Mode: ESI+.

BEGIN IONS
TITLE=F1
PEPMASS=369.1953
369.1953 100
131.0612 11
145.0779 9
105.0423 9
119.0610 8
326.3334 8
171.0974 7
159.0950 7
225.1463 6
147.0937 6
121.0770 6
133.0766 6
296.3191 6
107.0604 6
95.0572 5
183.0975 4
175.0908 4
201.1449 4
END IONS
Low-mass fragments fit 107.0604 C6H7N2+. No formula scored well. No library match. Elutes at 359 s.

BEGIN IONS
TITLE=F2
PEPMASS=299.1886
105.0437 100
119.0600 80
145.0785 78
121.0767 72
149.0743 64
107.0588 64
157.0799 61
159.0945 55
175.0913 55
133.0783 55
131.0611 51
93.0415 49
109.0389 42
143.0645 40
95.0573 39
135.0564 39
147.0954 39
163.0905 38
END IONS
No formula scored well. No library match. Elutes at 361 s.

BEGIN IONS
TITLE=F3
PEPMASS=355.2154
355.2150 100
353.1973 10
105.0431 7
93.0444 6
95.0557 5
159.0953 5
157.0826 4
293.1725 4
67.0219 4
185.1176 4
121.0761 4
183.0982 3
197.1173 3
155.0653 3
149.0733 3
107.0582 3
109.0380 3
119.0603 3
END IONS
Low-mass fragments fit 119.0603 C7H7N2+, 93.0444 C5H5N2+. No formula scored well. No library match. Elutes at 367 s.

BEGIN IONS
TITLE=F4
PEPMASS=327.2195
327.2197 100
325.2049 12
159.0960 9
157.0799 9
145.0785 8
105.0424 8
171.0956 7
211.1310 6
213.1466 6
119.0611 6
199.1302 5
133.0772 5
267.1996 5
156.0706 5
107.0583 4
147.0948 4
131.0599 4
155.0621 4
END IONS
No formula scored well. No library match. Elutes at 369 s.

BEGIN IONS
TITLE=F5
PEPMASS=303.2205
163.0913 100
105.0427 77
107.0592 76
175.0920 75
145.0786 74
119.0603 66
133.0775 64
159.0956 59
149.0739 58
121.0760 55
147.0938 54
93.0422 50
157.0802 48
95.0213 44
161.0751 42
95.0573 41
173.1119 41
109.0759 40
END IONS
No formula scored well. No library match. Elutes at 369 s.

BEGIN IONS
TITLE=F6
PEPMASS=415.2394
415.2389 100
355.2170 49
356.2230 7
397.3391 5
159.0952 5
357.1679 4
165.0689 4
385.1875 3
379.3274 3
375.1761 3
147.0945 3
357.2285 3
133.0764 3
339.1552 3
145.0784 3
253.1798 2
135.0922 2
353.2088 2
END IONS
Precursor loses C2H4O2 to 355.2170. No formula scored well. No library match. Elutes at 371 s.

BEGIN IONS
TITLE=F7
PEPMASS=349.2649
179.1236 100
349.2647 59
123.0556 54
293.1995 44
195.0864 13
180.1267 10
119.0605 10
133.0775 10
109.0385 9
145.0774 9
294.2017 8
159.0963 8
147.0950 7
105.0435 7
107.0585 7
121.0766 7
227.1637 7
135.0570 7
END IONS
Low-mass fragments fit 123.0556 C6H7N2O+, 119.0605 C7H7N2+. No formula scored well. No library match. Elutes at 373 s.

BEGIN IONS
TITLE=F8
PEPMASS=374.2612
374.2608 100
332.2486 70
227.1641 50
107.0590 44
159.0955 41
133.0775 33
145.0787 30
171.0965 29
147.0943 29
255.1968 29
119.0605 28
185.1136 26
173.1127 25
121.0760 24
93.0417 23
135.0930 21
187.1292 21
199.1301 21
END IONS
Low-mass fragments fit 119.0605 C7H7N2+. No formula scored well. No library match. Elutes at 375 s.

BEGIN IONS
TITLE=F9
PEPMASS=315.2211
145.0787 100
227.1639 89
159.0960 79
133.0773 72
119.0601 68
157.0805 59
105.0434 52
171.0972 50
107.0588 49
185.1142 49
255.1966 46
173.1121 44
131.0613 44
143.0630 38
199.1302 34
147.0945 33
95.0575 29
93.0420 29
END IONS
No formula scored well. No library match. Elutes at 377 s.

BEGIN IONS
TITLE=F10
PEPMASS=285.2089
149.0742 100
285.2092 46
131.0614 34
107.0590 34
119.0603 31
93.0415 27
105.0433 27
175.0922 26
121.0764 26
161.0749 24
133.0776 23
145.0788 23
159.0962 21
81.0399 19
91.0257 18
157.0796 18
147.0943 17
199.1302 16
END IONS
Low-mass fragments fit 119.0603 C7H7N2+. No formula scored well. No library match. Elutes at 378 s.

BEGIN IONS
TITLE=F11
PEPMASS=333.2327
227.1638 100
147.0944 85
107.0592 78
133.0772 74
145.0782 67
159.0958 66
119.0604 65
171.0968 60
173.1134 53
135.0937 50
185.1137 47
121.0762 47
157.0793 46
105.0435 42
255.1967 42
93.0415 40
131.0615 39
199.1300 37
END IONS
Low-mass fragments fit 119.0604 C7H7N2+. No formula scored well. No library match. Elutes at 379 s.

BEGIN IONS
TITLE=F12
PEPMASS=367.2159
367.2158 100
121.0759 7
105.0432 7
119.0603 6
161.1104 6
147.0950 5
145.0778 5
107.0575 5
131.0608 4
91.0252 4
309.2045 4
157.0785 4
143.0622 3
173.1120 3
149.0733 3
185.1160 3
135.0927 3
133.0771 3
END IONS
Low-mass fragments fit 119.0603 C7H7N2+. No formula scored well. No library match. Elutes at 379 s.

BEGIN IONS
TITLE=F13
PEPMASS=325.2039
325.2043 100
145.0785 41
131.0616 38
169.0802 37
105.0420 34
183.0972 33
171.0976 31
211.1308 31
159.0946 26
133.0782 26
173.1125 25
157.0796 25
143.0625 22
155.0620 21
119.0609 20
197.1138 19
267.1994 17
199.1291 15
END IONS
Low-mass fragments fit 119.0609 C7H7N2+. No formula scored well. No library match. Elutes at 383 s.

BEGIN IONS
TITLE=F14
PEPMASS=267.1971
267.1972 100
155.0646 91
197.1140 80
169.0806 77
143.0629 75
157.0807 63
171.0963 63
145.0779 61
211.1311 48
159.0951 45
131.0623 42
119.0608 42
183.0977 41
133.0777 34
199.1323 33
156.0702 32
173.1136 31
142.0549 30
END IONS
No formula scored well. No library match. Elutes at 384 s.

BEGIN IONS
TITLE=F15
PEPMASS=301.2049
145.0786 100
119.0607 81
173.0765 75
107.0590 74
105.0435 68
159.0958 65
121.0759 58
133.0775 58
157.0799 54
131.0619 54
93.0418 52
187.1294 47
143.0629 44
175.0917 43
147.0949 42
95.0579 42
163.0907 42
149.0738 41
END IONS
No formula scored well. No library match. Elutes at 385 s.

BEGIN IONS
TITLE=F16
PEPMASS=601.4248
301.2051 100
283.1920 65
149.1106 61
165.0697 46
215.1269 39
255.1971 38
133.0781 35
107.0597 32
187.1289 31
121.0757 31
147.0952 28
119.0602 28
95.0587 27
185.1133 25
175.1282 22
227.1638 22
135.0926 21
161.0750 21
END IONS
Low-mass fragments fit 119.0602 C7H7N2+. No formula scored well. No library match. Elutes at 390 s.

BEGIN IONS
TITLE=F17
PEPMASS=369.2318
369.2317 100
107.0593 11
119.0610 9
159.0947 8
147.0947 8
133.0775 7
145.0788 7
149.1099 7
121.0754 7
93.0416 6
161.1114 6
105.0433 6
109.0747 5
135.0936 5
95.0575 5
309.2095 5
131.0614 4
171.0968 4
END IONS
Precursor loses C2H4O2 to 309.2095. Low-mass fragments fit 119.0610 C7H7N2+. No formula scored well. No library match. Elutes at 392 s.

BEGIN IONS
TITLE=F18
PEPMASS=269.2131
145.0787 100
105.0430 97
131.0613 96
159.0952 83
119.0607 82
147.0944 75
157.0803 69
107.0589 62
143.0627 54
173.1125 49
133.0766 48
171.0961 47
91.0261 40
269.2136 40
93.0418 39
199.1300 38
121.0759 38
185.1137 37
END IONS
No formula scored well. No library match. Elutes at 392 s.

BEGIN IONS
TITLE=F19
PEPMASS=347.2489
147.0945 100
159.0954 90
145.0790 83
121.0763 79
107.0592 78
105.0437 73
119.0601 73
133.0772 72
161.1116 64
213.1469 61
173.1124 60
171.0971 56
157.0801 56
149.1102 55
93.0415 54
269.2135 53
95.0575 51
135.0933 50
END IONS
Low-mass fragments fit 119.0601 C7H7N2+. No formula scored well. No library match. Elutes at 393 s.

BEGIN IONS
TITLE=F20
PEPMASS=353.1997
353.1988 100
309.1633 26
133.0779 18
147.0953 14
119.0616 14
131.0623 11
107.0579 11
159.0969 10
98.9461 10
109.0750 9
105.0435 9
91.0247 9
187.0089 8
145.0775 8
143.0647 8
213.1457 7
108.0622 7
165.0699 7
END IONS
No formula scored well. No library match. Elutes at 393 s.

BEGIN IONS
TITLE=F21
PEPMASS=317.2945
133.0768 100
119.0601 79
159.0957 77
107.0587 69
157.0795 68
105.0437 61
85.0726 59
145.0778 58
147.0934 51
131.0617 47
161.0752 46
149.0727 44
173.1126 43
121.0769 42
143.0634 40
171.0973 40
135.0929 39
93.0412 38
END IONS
Low-mass fragments fit 119.0601 C7H7N2+. No formula scored well. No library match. Elutes at 396 s.

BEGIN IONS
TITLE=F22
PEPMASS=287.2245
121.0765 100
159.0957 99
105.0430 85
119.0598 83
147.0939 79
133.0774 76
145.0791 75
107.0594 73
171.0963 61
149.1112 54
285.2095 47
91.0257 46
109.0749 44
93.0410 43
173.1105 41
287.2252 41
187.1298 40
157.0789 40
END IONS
No formula scored well. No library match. Elutes at 401 s.

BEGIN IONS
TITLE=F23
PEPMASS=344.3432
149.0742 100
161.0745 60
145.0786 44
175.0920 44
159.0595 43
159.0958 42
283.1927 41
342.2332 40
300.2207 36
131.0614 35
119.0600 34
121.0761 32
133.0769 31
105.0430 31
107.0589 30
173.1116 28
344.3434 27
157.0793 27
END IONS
Low-mass fragments fit 119.0600 C7H7N2+. No formula scored well. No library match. Elutes at 408 s.

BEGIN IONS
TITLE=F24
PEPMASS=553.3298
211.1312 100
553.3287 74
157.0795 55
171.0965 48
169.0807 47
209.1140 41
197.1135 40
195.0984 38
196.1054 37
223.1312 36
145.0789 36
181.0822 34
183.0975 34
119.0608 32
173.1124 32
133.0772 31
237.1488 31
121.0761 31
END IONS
Low-mass fragments fit 119.0608 C7H7N2+. No formula scored well. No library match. Elutes at 409 s.

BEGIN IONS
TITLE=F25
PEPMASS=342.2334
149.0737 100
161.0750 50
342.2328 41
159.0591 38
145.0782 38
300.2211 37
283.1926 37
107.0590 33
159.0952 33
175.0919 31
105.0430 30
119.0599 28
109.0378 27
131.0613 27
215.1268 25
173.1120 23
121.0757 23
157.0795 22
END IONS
Precursor loses C2H2O to 300.2211. Low-mass fragments fit 119.0599 C7H7N2+. No formula scored well. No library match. Elutes at 410 s.

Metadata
Source: Sarcophyton glaucum
Instrument: maXis
Preparation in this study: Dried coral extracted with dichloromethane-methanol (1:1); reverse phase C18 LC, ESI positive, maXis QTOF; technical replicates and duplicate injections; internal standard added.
Strain: S. glaucum clade D
Material: soft coral crude extract
Extract: dichloromethane-methanol (1:1)
Setting: Turtle Cove
Latitude and longitude as deposited: 7.08 N, 134.26 E
Method: C18 reverse phase, ESI positive, maXis
Study: Sarcophyton coral samples from Palau
